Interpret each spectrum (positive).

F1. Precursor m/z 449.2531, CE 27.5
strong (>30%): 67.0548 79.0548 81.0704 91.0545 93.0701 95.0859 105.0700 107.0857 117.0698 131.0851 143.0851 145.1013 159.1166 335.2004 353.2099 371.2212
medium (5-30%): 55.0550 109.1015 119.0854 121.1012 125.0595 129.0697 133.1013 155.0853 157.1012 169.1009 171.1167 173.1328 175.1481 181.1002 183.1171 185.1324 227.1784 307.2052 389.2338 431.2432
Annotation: C25H37O7+; most likely C25H36O7 as [M+H]+. No structure assigned.
Structure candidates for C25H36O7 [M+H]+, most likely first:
- CC(=O)OCC12CCC(O)CC1(O)CCC1C2CCC2(C)C(C3=CC(=O)OC3)CCC12O 0.21
- CC(=O)OC1CC2(O)C3CCC4(O)CC(O)CCC4(C)C3CCC2(C)C1C1=CC(=O)OC1 0.12
- CC(=O)OC1CC2(O)C3CCC4CC(O)CCC4(C)C3CC(O)C2(C)C1C1=CC(=O)OC1 0.04
- none of these 0.63
Peak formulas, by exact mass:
- 55.0550 = C4H7+
- 67.0548 = C5H7+
- 79.0548 = C6H7+
- 81.0704 = C6H9+
- 91.0545 = C7H7+
- 93.0701 = C7H9+
- 95.0859 = C7H11+
- 105.0700 = C8H9+
- 107.0857 = C8H11+
- 109.1015 = C8H13+
- 117.0698 = C9H9+
- 119.0854 = C9H11+
- 121.1012 = C9H13+
- 125.0595 = C7H9O2+
- 129.0697 = C10H9+
- 131.0851 = C10H11+
- 133.1013 = C10H13+
- 143.0851 = C11H11+
- 145.1013 = C11H13+
- 155.0853 = C12H11+
- 157.1012 = C12H13+
- 159.1166 = C12H15+
- 169.1009 = C13H13+
- 171.1167 = C13H15+
- 173.1328 = C13H17+
- 175.1481 = C13H19+
- 183.1171 = C14H15+
- 185.1324 = C14H17+
- 307.2052 = C22H27O+
- 335.2004 = C23H27O2+
- 371.2212 = C23H31O4+
- 389.2338 = C23H33O5+
- 431.2432 = C25H35O6+

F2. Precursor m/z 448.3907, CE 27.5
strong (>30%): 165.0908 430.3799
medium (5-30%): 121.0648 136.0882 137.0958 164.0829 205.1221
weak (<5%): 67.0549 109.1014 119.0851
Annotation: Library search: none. Ranked ion formulas (unconfirmed): C27H50N3O2+ (93% of fragment height). If right, neutral C27H49N3O2, [M+H]+. Assuming C27H50N3O2+: fragment formulas: 430.3799 C27H48N3O+, 205.1221 C13H17O2+, 165.0908 C10H13O2+, 137.0958 C9H13O+, 121.0648 C8H9O+. Losses from the precursor: H2O to 430.3799.

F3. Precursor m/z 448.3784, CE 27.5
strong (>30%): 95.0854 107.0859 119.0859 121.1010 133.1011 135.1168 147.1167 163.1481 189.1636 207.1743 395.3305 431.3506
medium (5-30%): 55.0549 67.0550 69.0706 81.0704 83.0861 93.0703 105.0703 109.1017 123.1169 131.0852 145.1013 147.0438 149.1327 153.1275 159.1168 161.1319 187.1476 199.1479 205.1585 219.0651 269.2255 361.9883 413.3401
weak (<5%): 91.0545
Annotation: C28H50NO3+; most likely C28H46O3 as [M+NH4]+. No structure assigned.
Peak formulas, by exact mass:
- 55.0549 = C4H7+
- 67.0550 = C5H7+
- 69.0706 = C5H9+
- 81.0704 = C6H9+
- 83.0861 = C6H11+
- 91.0545 = C7H7+
- 93.0703 = C7H9+
- 95.0854 = C7H11+
- 105.0703 = C8H9+
- 107.0859 = C8H11+
- 109.1017 = C8H13+
- 119.0859 = C9H11+
- 121.1010 = C9H13+
- 123.1169 = C9H15+
- 131.0852 = C10H11+
- 133.1011 = C10H13+
- 135.1168 = C10H15+
- 145.1013 = C11H13+
- 147.0438 = C9H7O2+
- 147.1167 = C11H15+
- 149.1327 = C11H17+
- 153.1275 = C10H17O+
- 159.1168 = C12H15+
- 161.1319 = C12H17+
- 163.1481 = C12H19+
- 187.1476 = C14H19+
- 189.1636 = C14H21+
- 199.1479 = C15H19+
- 205.1585 = C14H21O+
- 207.1743 = C14H23O+
- 395.3305 = C28H43O+

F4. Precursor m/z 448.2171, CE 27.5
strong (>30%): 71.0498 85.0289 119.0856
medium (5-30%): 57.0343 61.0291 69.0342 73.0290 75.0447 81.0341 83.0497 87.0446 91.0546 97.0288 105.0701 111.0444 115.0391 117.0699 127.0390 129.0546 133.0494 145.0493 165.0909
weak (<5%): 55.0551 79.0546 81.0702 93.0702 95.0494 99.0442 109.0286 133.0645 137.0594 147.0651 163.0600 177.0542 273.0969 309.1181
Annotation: Tentatively 2-Phenylethyl D-rutinoside, CC1OC(OCC2OC(OCCc3ccccc3)C(O)C(O)C2O)C(O)C(O)C1O or a related isomer (C20H30O10, [M+NH4]+).
Peak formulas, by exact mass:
- 55.0551 = C4H7+
- 57.0343 = C3H5O+
- 61.0291 = C2H5O2+
- 69.0342 = C4H5O+
- 71.0498 = C4H7O+
- 73.0290 = C3H5O2+
- 75.0447 = C3H7O2+
- 81.0341 = C5H5O+
- 83.0497 = C5H7O+
- 85.0289 = C4H5O2+
- 87.0446 = C4H7O2+
- 91.0546 = C7H7+
- 97.0288 = C5H5O2+
- 105.0701 = C8H9+
- 111.0444 = C6H7O2+
- 115.0391 = C5H7O3+
- 117.0699 = C9H9+
- 119.0856 = C9H11+
- 127.0390 = C6H7O3+
- 129.0546 = C6H9O3+
- 133.0494 = C5H9O4+
- 133.0645 = C9H9O+
- 145.0493 = C6H9O4+
- 163.0600 = C6H11O5+
- 165.0909 = C10H13O2+

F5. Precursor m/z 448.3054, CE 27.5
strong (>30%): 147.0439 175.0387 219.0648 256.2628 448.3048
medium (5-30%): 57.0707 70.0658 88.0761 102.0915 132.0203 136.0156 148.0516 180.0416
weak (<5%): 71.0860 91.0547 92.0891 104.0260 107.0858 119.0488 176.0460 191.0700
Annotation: Ion formula probably C26H42NO5+.
Peak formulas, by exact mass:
- 57.0707 = C4H9+
- 70.0658 = C4H8N+
- 88.0761 = C4H10NO+
- 91.0547 = C7H7+
- 102.0915 = C5H12NO+
- 136.0156 = C7H4O3+•
- 147.0439 = C9H7O2+
- 175.0387 = C10H7O3+
- 180.0416 = C9H8O4+•
- 191.0700 = C11H11O3+
- 219.0648 = C12H11O4+
- 256.2628 = C16H34NO+
- 448.3048 = precursor

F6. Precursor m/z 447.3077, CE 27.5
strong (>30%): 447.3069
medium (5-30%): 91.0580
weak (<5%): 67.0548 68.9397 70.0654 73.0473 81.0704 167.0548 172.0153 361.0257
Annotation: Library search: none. Formula: undetermined. By mass alone: 81.0704 C6H9+, 70.0654 C4H8N+, 67.0548 C5H7+.

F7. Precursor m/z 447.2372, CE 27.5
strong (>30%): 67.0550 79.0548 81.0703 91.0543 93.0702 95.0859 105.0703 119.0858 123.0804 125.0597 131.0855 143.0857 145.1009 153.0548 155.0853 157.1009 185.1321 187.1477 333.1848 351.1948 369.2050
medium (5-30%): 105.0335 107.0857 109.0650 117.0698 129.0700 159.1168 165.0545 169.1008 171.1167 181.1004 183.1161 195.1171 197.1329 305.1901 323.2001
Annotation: C25H35O7+; most likely C25H34O7 as [M+H]+. No structure assigned. Likely class: Steroids and steroid derivatives.
Peak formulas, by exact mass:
- 67.0550 = C5H7+
- 79.0548 = C6H7+
- 81.0703 = C6H9+
- 91.0543 = C7H7+
- 93.0702 = C7H9+
- 95.0859 = C7H11+
- 105.0335 = C7H5O+
- 105.0703 = C8H9+
- 107.0857 = C8H11+
- 109.0650 = C7H9O+
- 117.0698 = C9H9+
- 119.0858 = C9H11+
- 123.0804 = C8H11O+
- 125.0597 = C7H9O2+
- 129.0700 = C10H9+
- 131.0855 = C10H11+
- 143.0857 = C11H11+
- 145.1009 = C11H13+
- 153.0548 = C8H9O3+
- 155.0853 = C12H11+
- 157.1009 = C12H13+
- 159.1168 = C12H15+
- 165.0545 = C9H9O3+
- 169.1008 = C13H13+
- 171.1167 = C13H15+
- 181.1004 = C14H13+
- 183.1161 = C14H15+
- 185.1321 = C14H17+
- 187.1477 = C14H19+
- 195.1171 = C15H15+
- 197.1329 = C15H17+
- 305.1901 = C22H25O+
- 323.2001 = C22H27O2+
- 333.1848 = C23H25O2+
- 351.1948 = C23H27O3+

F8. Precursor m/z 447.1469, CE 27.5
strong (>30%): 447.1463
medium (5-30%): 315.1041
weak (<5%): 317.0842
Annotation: Ion formula probably C17H28NaO12+.

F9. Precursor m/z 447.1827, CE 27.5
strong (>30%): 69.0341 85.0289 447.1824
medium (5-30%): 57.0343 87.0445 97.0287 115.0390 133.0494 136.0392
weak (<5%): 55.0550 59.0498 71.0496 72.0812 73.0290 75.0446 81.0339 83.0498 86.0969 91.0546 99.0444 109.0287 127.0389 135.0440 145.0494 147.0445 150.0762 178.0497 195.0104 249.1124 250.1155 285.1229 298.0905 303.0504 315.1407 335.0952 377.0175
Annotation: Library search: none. Formula: undetermined. Losses from the precursor: C5H8O4 to 315.1407. By mass alone: 150.0762 C5H12NO4+, 133.0494 C5H9O4+, 127.0389 C6H7O3+, 115.0390 C5H7O3+, 97.0287 C5H5O2+, 87.0445 C4H7O2+, 85.0289 C4H5O2+, 81.0339 C5H5O+, 75.0446 C3H7O2+, 72.0812 C4H10N+, 71.0496 C4H7O+.

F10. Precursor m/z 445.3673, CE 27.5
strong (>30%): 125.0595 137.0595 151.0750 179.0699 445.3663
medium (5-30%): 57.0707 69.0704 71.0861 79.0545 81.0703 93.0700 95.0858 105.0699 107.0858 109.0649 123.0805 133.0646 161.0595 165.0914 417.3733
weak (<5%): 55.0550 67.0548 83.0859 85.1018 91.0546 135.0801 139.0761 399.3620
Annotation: Ion formula probably C29H49O3+. The call may need more than this one scan.
Peak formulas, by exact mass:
- 57.0707 = C4H9+
- 69.0704 = C5H9+
- 71.0861 = C5H11+
- 79.0545 = C6H7+
- 81.0703 = C6H9+
- 93.0700 = C7H9+
- 95.0858 = C7H11+
- 105.0699 = C8H9+
- 107.0858 = C8H11+
- 109.0649 = C7H9O+
- 123.0805 = C8H11O+
- 125.0595 = C7H9O2+
- 133.0646 = C9H9O+
- 135.0801 = C9H11O+
- 137.0595 = C8H9O2+
- 151.0750 = C9H11O2+
- 161.0595 = C10H9O2+
- 165.0914 = C10H13O2+
- 179.0699 = C10H11O3+
- 417.3733 = C28H49O2+
- 445.3663 = precursor

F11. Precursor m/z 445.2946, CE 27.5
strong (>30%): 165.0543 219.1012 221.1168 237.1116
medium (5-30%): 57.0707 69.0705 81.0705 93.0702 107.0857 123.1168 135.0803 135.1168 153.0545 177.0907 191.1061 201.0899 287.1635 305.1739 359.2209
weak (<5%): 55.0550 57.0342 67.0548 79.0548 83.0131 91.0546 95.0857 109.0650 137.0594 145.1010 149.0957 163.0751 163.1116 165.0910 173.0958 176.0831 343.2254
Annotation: Tentatively C=C(C)C1CCC(C)(O)C1CC1=C(O)C(C)(CC=C(C)C)C(=O)C(C(=O)C(C)CC)=C1O or a related isomer (C27H40O5, [M+H]+).
Structure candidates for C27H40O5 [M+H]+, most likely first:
- C=C(C)C1CCC(C)(O)C1CC1=C(O)C(C)(CC=C(C)C)C(=O)C(C(=O)C(C)CC)=C1O 0.20
- CCC(C)C(=O)C1=C(O)C2=C(OC(C)(C)C3CCC(C)(O)C3C2)C(C)(CC=C(C)C)C1=O 0.10
- CCC(C)C(=O)C1=C(O)C(C)=C2OC(C(C)(O)CCC=C(C)C)CC2(CC=C(C)C)C1=O 0.04
- C=C(C)C1CCC(C)(O)C1CC1=C(O)C(C)(CC=C(C)C)C(=O)C(C(=O)CC(C)C)=C1O 0.04
- none of these 0.62
Peak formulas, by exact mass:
- 57.0707 = C4H9+
- 69.0705 = C5H9+
- 81.0705 = C6H9+
- 83.0131 = C4H3O2+
- 93.0702 = C7H9+
- 107.0857 = C8H11+
- 123.1168 = C9H15+
- 135.0803 = C9H11O+
- 135.1168 = C10H15+
- 137.0594 = C8H9O2+
- 153.0545 = C8H9O3+
- 163.0751 = C10H11O2+
- 165.0543 = C9H9O3+
- 177.0907 = C11H13O2+
- 191.1061 = C12H15O2+
- 219.1012 = C13H15O3+
- 221.1168 = C13H17O3+
- 237.1116 = C13H17O4+
- 287.1635 = C18H23O3+
- 359.2209 = C22H31O4+

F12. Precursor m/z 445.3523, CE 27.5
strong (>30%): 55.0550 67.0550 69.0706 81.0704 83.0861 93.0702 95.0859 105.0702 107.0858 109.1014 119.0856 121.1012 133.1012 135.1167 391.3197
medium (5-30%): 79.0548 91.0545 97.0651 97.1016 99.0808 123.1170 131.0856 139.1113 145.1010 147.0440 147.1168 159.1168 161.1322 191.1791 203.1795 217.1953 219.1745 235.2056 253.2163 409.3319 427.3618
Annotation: C25H49O6+; most likely C25H48O6 as [M+H]+. No structure assigned.
Peak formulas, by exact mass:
- 55.0550 = C4H7+
- 67.0550 = C5H7+
- 69.0706 = C5H9+
- 79.0548 = C6H7+
- 81.0704 = C6H9+
- 83.0861 = C6H11+
- 91.0545 = C7H7+
- 93.0702 = C7H9+
- 95.0859 = C7H11+
- 97.0651 = C6H9O+
- 97.1016 = C7H13+
- 99.0808 = C6H11O+
- 105.0702 = C8H9+
- 107.0858 = C8H11+
- 109.1014 = C8H13+
- 119.0856 = C9H11+
- 121.1012 = C9H13+
- 123.1170 = C9H15+
- 131.0856 = C10H11+
- 133.1012 = C10H13+
- 135.1167 = C10H15+
- 139.1113 = C9H15O+
- 145.1010 = C11H13+
- 147.0440 = C9H7O2+
- 147.1168 = C11H15+
- 159.1168 = C12H15+
- 161.1322 = C12H17+
- 191.1791 = C14H23+
- 203.1795 = C15H23+
- 217.1953 = C16H25+
- 219.1745 = C15H23O+
- 235.2056 = C16H27O+
- 253.2163 = C16H29O2+
- 391.3197 = C25H43O3+
- 409.3319 = C25H45O4+

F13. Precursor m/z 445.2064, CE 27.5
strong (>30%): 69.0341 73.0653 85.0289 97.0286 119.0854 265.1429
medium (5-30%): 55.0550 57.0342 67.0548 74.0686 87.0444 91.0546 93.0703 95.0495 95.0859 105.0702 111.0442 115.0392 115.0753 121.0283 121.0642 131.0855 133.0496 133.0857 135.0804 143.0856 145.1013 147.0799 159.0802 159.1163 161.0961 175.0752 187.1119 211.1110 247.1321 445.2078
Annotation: [M+H]+ of C21H32O10; probably dihydrophaseic acid 4-O-glucoside, CC(C=CC1(O)C2(C)COC1(C)CC(OC1OC(CO)C(O)C(O)C1O)C2)=CC(=O)O or a near isomer. Likely class: Prenol lipids.
Structure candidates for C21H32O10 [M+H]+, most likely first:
- dihydrophaseic acid 4-O-glucoside, CC(C=CC1(O)C2(C)COC1(C)CC(OC1OC(CO)C(O)C(O)C1O)C2)=CC(=O)O 0.37
- none of these 0.63
Peak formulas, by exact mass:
- 55.0550 = C4H7+
- 57.0342 = C3H5O+
- 67.0548 = C5H7+
- 69.0341 = C4H5O+
- 73.0653 = C4H9O+
- 85.0289 = C4H5O2+
- 87.0444 = C4H7O2+
- 91.0546 = C7H7+
- 93.0703 = C7H9+
- 95.0495 = C6H7O+
- 95.0859 = C7H11+
- 97.0286 = C5H5O2+
- 105.0702 = C8H9+
- 111.0442 = C6H7O2+
- 115.0392 = C5H7O3+
- 115.0753 = C6H11O2+
- 119.0854 = C9H11+
- 121.0283 = C7H5O2+
- 121.0642 = C8H9O+
- 131.0855 = C10H11+
- 133.0496 = C5H9O4+
- 133.0857 = C6H13O3+
- 135.0804 = C9H11O+
- 143.0856 = C11H11+
- 145.1013 = C11H13+
- 147.0799 = C10H11O+
- 159.0802 = C11H11O+
- 159.1163 = C12H15+
- 161.0961 = C11H13O+
- 175.0752 = C11H11O2+
- 187.1119 = C13H15O+
- 211.1110 = C15H15O+
- 247.1321 = C15H19O3+
- 265.1429 = C15H21O4+
- 445.2078 = precursor

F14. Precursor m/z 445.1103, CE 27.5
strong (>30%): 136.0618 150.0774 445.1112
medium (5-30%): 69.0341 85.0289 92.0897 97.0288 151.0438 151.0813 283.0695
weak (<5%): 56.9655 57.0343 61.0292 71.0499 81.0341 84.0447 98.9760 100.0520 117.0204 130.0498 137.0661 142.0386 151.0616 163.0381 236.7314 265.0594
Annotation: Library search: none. Formula: undetermined. By mass alone: 150.0774 C6H8N5+, 136.0618 C5H6N5+, 97.0288 C5H5O2+, 85.0289 C4H5O2+.

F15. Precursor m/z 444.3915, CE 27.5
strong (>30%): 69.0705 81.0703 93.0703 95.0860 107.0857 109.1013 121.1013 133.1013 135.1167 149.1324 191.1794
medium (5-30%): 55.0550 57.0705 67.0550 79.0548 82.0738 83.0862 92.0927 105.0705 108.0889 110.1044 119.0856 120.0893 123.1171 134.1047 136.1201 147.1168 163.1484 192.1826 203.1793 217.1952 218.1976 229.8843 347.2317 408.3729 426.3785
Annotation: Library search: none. Formula: undetermined. By mass alone: 163.1484 C12H19+, 149.1324 C11H17+, 147.1168 C11H15+, 135.1167 C10H15+, 133.1013 C10H13+, 123.1171 C9H15+, 121.1013 C9H13+, 119.0856 C9H11+, 109.1013 C8H13+, 107.0857 C8H11+, 105.0705 C8H9+, 95.0860 C7H11+, 93.0703 C7H9+, 81.0703 C6H9+, 79.0548 C6H7+.

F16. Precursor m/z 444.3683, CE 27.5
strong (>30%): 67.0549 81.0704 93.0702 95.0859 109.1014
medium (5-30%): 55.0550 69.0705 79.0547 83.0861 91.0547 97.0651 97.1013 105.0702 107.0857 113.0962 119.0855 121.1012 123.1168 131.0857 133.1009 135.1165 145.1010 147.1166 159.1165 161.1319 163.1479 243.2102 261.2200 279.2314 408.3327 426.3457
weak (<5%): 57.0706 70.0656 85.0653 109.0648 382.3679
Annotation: C25H50NO5+; most likely C25H46O5 as [M+NH4]+. No structure assigned.
Peak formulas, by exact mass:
- 55.0550 = C4H7+
- 57.0706 = C4H9+
- 67.0549 = C5H7+
- 69.0705 = C5H9+
- 79.0547 = C6H7+
- 81.0704 = C6H9+
- 83.0861 = C6H11+
- 85.0653 = C5H9O+
- 91.0547 = C7H7+
- 93.0702 = C7H9+
- 95.0859 = C7H11+
- 97.0651 = C6H9O+
- 97.1013 = C7H13+
- 105.0702 = C8H9+
- 107.0857 = C8H11+
- 109.0648 = C7H9O+
- 109.1014 = C8H13+
- 113.0962 = C7H13O+
- 119.0855 = C9H11+
- 121.1012 = C9H13+
- 123.1168 = C9H15+
- 131.0857 = C10H11+
- 133.1009 = C10H13+
- 135.1165 = C10H15+
- 145.1010 = C11H13+
- 147.1166 = C11H15+
- 159.1165 = C12H15+
- 161.1319 = C12H17+
- 163.1479 = C12H19+
- 243.2102 = C18H27+
- 382.3679 = C24H48NO2+

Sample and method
Organism listed for the study: Crataegus pinnatifida
Acquired on: Q Exactive
Dataset: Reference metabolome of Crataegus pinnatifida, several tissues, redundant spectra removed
